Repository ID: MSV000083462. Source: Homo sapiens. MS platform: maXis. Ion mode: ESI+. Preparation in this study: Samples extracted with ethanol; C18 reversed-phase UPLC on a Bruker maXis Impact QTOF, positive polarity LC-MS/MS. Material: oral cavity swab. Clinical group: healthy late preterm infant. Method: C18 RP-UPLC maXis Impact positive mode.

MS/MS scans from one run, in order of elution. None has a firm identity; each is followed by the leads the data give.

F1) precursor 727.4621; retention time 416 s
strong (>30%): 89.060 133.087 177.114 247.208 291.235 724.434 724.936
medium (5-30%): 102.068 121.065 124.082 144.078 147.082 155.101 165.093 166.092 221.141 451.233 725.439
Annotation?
Fragments with one fitting formula: 89.060 C4H9O2+. Often a marker: 89.060 (polyethylene glycol unit); isomers are possible. No formula scored well. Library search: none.

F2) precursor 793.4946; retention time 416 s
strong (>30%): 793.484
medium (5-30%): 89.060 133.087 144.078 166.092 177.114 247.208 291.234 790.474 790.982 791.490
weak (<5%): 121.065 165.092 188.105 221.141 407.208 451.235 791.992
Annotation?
Fragments with one fitting formula: 89.060 C4H9O2+. Often a marker: 89.060 (polyethylene glycol unit); isomers are possible. No formula scored well. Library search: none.

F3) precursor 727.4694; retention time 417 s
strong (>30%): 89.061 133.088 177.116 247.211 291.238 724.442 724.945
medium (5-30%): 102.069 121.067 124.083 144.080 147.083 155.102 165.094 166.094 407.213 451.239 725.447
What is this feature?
Tentative composition C37H68NaO12+. This ion alone may not settle the call.

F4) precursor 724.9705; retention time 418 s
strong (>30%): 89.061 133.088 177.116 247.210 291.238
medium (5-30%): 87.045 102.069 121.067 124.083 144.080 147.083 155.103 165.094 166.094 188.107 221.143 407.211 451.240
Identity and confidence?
Fragments with one fitting formula: 89.061 C4H9O2+, 87.045 C4H7O2+. Often a marker: 89.061 (polyethylene glycol unit); isomers are possible. No formula scored well. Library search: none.

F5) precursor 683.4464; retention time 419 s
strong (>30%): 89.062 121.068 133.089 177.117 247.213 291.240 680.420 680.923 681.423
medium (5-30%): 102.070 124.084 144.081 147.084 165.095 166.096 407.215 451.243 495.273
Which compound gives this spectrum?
No formula scored well. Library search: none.

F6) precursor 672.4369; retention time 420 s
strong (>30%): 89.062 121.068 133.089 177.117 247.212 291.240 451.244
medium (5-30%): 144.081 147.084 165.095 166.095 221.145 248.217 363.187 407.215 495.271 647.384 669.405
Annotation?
Fragments with one fitting formula: 89.062 C4H9O2+. Often a marker: 89.062 (polyethylene glycol unit); isomers are possible. No formula scored well. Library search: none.

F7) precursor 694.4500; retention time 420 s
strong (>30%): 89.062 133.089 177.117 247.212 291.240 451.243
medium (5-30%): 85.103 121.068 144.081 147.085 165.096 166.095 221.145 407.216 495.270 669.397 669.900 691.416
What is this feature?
No formula scored well. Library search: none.

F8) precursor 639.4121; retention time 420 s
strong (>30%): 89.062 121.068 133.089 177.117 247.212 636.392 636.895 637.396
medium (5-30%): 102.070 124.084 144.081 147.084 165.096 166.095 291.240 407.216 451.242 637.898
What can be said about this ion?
Tentative composition C33H60NaO10+. A better scan would help confirm this.

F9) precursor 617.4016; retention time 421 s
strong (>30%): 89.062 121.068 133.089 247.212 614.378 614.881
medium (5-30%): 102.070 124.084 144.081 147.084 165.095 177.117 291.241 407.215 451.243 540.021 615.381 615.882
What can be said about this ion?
Fragments with one fitting formula: 89.062 C4H9O2+. Often a marker: 89.062 (polyethylene glycol unit); isomers are possible. No formula scored well. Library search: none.

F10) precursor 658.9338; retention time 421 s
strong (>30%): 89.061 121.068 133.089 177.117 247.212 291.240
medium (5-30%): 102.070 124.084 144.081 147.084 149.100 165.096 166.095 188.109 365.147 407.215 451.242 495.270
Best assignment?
Fragments with one fitting formula: 89.061 C4H9O2+. Often a marker: 89.061 (polyethylene glycol unit); isomers are possible. No formula scored well. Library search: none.

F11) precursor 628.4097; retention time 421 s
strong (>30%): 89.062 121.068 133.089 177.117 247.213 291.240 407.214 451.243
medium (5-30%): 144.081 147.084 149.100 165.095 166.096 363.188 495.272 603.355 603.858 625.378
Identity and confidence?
Fragments with one fitting formula: 89.062 C4H9O2+. Often a marker: 89.062 (polyethylene glycol unit); isomers are possible. No formula scored well. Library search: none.

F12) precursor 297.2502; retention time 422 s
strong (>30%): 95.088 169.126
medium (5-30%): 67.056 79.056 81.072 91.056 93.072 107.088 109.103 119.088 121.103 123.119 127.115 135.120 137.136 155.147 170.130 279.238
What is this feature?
Fragments with one fitting formula: 93.072 C7H9+, 81.072 C6H9+, 79.056 C6H7+, 67.056 C5H7+. No formula scored well. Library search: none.

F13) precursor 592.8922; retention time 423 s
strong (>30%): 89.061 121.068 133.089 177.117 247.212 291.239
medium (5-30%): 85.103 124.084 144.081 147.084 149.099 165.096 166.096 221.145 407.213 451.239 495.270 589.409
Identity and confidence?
Fragments with one fitting formula: 89.061 C4H9O2+, 85.103 C6H13+. Often a marker: 89.061 (polyethylene glycol unit); isomers are possible. No formula scored well. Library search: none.

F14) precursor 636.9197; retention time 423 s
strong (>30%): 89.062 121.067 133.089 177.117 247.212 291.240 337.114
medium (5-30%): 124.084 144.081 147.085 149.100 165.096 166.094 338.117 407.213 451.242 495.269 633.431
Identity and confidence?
Fragments with one fitting formula: 89.062 C4H9O2+. Often a marker: 89.062 (polyethylene glycol unit); isomers are possible. No formula scored well. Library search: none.

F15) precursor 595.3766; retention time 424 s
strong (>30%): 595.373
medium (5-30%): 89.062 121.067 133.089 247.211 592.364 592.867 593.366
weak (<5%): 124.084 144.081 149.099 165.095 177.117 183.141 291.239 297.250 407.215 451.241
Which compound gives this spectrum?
Fragments with one fitting formula: 89.062 C4H9O2+. Often a marker: 89.062 (polyethylene glycol unit); isomers are possible. No formula scored well. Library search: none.

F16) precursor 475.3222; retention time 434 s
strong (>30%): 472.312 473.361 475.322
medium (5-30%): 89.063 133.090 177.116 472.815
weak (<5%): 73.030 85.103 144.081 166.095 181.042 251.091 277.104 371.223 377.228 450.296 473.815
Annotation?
Tentative composition C27H43N2O5+. The call may need more than this one scan. Some main peaks are unassigned, so the spectrum may be mixed.

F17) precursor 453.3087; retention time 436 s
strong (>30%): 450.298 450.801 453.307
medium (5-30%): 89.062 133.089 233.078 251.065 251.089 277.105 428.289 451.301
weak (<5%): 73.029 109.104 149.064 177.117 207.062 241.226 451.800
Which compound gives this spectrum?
Fragments with one fitting formula: 89.062 C4H9O2+, 73.029 C3H5O2+. Often a marker: 89.062 (polyethylene glycol unit); isomers are possible. No formula scored well. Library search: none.

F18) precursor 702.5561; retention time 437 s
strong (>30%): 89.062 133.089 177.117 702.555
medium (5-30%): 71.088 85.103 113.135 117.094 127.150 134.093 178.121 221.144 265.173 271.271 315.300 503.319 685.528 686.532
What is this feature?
Losses from the precursor: NH3 to 685.528. Fragments with one fitting formula: 85.103 C6H13+. No formula scored well. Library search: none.

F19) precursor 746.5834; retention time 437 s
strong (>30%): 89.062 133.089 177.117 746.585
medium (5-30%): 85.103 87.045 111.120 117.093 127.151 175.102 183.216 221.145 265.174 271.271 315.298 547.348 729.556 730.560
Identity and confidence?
Losses from the precursor: NH3 to 729.556. Fragments with one fitting formula: 87.045 C4H7O2+, 85.103 C6H13+. No formula scored well. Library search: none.

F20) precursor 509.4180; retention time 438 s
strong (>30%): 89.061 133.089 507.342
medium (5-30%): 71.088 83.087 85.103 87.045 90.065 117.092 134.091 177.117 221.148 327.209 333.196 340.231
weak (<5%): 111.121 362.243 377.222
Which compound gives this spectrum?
Fragments with one fitting formula: 89.061 C4H9O2+, 87.045 C4H7O2+, 85.103 C6H13+, 83.087 C6H11+. Often a marker: 89.061 (polyethylene glycol unit); isomers are possible. No formula scored well. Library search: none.

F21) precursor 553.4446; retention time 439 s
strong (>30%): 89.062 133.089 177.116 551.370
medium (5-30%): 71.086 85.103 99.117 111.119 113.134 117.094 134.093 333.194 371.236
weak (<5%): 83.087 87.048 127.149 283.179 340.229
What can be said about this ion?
Tentative composition C28H61N2O8+. This ion alone may not settle the call.

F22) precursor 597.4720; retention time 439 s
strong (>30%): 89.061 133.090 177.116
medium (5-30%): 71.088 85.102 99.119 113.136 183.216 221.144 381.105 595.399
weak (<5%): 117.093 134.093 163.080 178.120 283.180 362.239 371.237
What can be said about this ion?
Fragments with one fitting formula: 89.061 C4H9O2+, 85.102 C6H13+. Often a marker: 89.061 (polyethylene glycol unit); isomers are possible. No formula scored well. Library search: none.

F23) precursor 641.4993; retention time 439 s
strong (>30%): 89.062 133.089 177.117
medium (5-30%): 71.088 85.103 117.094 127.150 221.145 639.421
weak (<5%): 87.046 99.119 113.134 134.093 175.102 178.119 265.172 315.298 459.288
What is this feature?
Fragments with one fitting formula: 127.150 C9H19+, 89.062 C4H9O2+, 71.088 C5H11+. Often a marker: 89.062 (polyethylene glycol unit); isomers are possible. No formula scored well. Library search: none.

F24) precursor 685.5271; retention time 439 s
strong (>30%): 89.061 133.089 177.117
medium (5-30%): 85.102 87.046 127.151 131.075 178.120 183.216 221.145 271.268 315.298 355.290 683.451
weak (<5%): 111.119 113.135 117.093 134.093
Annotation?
Fragments with one fitting formula: 89.061 C4H9O2+, 87.046 C4H7O2+, 85.102 C6H13+. Often a marker: 89.061 (polyethylene glycol unit); isomers are possible. No formula scored well. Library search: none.

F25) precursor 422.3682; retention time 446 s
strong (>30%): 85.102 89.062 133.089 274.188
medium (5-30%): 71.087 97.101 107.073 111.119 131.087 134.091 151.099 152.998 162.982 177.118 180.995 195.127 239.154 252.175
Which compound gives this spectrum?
Fragments with one fitting formula: 97.101 C7H13+, 89.062 C4H9O2+, 85.102 C6H13+, 71.087 C5H11+. Often a marker: 89.062 (polyethylene glycol unit); isomers are possible. No formula scored well. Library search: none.
